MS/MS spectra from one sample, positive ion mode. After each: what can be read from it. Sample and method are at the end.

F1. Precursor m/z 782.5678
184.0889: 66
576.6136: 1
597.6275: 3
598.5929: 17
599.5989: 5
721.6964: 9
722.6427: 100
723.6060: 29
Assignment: Composition C44H81NO8P+; not identified further. This scan alone may not settle the call. Retention 19.2 min.

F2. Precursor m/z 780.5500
146.9819: 58 [C2H5NaO4P+]
184.0736: 8
339.2896: 1
439.2230: 1
441.2380: 1
465.2374: 2
575.5040: 33 [C37H67O4+]
597.4856: 100
721.4783: 47 [C39H71NaO8P+ (C3H9N lost)]
780.5522: 25 [precursor]
Assignment: C42H80NNaO8P+; most likely C42H80NO8P as [M+Na]+. No structure assigned. Confidence 0.83. Retention 19.4 min.

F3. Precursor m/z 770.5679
184.0499: 100
496.4093: 1
586.5400: 5 [C35H72NO5+]
587.5416: 1
625.6479: 1
626.6176: 10
627.5918: 20 [C39H79O5+]
628.5870: 50 [C38H78NO5+]
629.5789: 34
709.5841: 3
710.5480: 35 [C41H77NO6P+ (C2H4O2 lost)]
711.5341: 16 [C41H76O7P+ (C2H5NO lost)]
Assignment: Ion formula probably C43H81NO8P+. Confidence 0.73. Retention 19.6 min.

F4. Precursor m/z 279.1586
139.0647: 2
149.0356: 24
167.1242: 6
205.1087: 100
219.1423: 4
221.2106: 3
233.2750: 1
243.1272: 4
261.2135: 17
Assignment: Composition C16H23O4+; not identified further. This scan alone may not settle the call. Much of the strong signal is not assigned to this ion. Retention 20.0 min.

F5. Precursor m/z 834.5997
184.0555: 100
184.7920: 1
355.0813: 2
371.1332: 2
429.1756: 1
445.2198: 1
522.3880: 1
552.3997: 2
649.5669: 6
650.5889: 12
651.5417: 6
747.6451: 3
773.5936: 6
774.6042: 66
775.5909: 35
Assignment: Ion formula probably C48H85NO8P+. This scan alone may not settle the call. Retention 20.0 min.

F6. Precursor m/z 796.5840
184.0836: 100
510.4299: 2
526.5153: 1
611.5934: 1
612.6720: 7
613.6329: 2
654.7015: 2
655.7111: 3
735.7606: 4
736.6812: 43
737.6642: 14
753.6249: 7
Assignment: Composition C45H83NO8P+; not identified further. This scan alone may not settle the call. Much of the strong signal is not assigned to this ion. Retention 20.1 min.

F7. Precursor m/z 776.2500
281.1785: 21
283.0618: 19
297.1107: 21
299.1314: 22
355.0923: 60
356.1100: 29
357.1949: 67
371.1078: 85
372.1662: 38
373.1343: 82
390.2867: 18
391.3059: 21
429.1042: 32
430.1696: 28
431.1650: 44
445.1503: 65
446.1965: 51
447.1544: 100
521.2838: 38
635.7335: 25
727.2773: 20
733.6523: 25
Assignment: Likely siloxane background ion. This scan alone may not settle the call. Confidence 0.93. Retention 20.1 min.

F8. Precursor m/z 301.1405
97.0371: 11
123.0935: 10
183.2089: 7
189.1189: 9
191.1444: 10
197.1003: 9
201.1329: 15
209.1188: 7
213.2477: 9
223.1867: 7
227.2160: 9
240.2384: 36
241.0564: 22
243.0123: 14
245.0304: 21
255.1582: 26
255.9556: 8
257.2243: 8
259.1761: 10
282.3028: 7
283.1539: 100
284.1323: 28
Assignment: Ion formula probably C16H22NaO4+. Another ion of the same compound would help confirm this. Much of the strong signal is not assigned to this ion. Retention 20.2 min.

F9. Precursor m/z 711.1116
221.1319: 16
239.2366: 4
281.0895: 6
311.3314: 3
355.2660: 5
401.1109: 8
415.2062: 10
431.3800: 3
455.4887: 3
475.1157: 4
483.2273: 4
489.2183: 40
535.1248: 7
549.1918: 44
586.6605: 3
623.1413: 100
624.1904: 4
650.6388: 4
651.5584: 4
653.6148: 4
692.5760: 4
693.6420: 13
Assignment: Likely siloxane background ion. This scan alone may not settle the call. Confidence 0.93. Retention 20.3 min.

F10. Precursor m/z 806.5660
95.0854: 1
146.9820: 48 [C2H5NaO4P+]
184.0736: 3
205.1953: 1
313.2743: 10 [C19H37O3+]
441.2384: 2
491.2540: 5 [C25H41NaO6P+]
601.5198: 19 [C39H69O4+]
602.5234: 3
623.5020: 100
624.5047: 19
747.4942: 18 [C41H73NaO8P+ (C3H9N lost)]
748.4993: 4
806.5682: 5 [precursor]
Assignment: Ion formula probably C44H82NNaO8P+. Confidence 0.74. Retention 20.3 min.

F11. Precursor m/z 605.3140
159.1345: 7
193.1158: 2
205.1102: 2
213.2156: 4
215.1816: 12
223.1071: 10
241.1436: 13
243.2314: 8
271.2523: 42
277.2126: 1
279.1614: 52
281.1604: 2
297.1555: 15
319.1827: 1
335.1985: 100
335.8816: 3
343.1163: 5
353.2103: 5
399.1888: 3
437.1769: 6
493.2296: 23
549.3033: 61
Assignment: Composition C33H51O6P2+; not identified further. This scan alone may not settle the call. Retention 20.5 min.

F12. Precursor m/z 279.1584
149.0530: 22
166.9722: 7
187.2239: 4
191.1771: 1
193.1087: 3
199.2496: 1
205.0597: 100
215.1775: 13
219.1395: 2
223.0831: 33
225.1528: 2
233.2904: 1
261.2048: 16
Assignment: Composition C16H23O4+; not identified further. This scan alone may not settle the call. Much of the strong signal is not assigned to this ion. Retention 20.5 min.

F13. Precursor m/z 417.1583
117.0100: 100
135.0208: 1
147.0208: 28 [C5H8O3P+]
147.1170: 13 [C11H15+]
159.0208: 4
159.0804: 1
161.1323: 1
165.0313: 19
210.9923: 7 [C5H9O5P2+]
215.0834: 3
215.1432: 3
223.0524: 3
229.0029: 17 [C5H11O6P2+]
241.0630: 1
271.2059: 4
279.1144: 3
305.0341: 11 [C11H15O6P2+]
331.0864: 9 [C14H21O5P2+ (C5H10O lost)]
353.1874: 1
361.0967: 40 [C15H23O6P2+ (C4H8 lost)]
387.1489: 8 [C18H29O5P2+ (CH2O lost)]
417.1592: 97 [precursor]
Assignment: [M+H]+ of C19H30O6P2; best candidate, uncertain: CC(C)(C)c1ccc(OP2OCC3(COP(O)OC3)CO2)c(C(C)(C)C)c1. Confidence 0.57. Retention 20.5 min.
Possible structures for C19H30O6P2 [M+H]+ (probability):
CC(C)(C)c1ccc(OP2OCC3(COP(O)OC3)CO2)c(C(C)(C)C)c1, p=0.57
CC(C)(C)c1cccc(C(C)(C)C)c1OP1OCC2(COP(O)OC2)CO1 (in silico), p=0.03
none of these, p=0.40

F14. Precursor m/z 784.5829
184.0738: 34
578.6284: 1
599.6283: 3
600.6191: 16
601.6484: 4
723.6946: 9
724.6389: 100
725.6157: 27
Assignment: Ion formula probably C44H83NO8P+. Much of the strong signal is not assigned to this ion. Retention 20.6 min.

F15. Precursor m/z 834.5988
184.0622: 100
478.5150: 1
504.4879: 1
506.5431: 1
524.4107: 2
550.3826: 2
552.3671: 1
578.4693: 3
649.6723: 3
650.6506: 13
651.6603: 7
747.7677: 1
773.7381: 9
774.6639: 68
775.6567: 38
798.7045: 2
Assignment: Composition C48H85NO8P+; not identified further. This scan alone may not settle the call. Retention 20.6 min.

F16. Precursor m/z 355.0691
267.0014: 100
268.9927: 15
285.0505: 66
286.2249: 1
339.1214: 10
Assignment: Likely siloxane background ion. This scan alone may not settle the call. Confidence 0.93. Retention 20.7 min.

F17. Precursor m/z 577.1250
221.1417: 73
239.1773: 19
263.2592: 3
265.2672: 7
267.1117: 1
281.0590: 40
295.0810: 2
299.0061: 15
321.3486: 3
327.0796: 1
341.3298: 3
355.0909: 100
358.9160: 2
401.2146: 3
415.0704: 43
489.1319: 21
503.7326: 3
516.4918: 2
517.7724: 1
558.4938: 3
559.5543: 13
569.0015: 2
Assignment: Likely siloxane background ion. This scan alone may not settle the call. Confidence 0.93. Retention 20.7 min.

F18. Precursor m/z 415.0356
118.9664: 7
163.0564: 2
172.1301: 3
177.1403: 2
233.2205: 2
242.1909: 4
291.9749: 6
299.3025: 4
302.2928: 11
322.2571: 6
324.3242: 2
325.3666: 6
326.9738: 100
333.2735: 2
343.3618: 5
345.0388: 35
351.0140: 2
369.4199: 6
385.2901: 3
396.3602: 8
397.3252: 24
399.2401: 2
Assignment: Likely inorganic or metal-containing ion. This scan alone may not settle the call. Confidence 0.78. Retention 20.7 min.

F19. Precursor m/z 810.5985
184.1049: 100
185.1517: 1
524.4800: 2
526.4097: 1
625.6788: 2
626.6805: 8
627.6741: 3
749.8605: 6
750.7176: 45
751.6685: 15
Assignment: Ion formula probably C46H85NO8P+. Much of the strong signal is not assigned to this ion. Retention 20.8 min.

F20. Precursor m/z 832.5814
146.9820: 39 [C2H5NaO4P+]
203.1798: 1
341.3055: 8 [C21H41O3+]
469.2697: 2
489.2383: 4 [C25H39NaO6P+]
627.5353: 15 [C41H71O4+]
628.5411: 1
649.5175: 100
650.5230: 7
773.5097: 17 [C43H75NaO8P+ (C3H9N lost)]
774.5139: 1
832.5842: 4 [precursor]
Assignment: A weak lead: PC 38:4, C46H84NO8P, [M+Na]+. Confidence 0.50. Retention 20.9 min.

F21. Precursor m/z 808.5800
146.9819: 64 [C2H5NaO4P+]
184.0735: 5
265.2528: 2
467.2542: 4 [C23H41NaO6P+]
504.3448: 2
526.3275: 1
603.5349: 37 [C39H71O4+]
625.5168: 100
626.5239: 2
749.5093: 51 [C41H75NaO8P+ (C3H9N lost)]
750.5220: 1
808.5838: 28 [precursor]
Assignment: Composition C44H84NNaO8P+; not identified further. Confidence 0.95. Retention 21.0 min.

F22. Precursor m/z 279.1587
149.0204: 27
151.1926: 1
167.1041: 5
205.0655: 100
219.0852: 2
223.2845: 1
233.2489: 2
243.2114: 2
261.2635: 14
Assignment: Composition C16H23O4+; not identified further. This scan alone may not settle the call. Much of the strong signal is not assigned to this ion. Retention 21.2 min.

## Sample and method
Organism or sample type: Homo sapiens
Acquired on: LTQ Orbitrap Velos
Time: 24 h
Extract: chloroform/methanol lipid phase (MPLEx)
Material: hepatocarcinoma cell line cells
Treatment: mock infection (no virus)
Method: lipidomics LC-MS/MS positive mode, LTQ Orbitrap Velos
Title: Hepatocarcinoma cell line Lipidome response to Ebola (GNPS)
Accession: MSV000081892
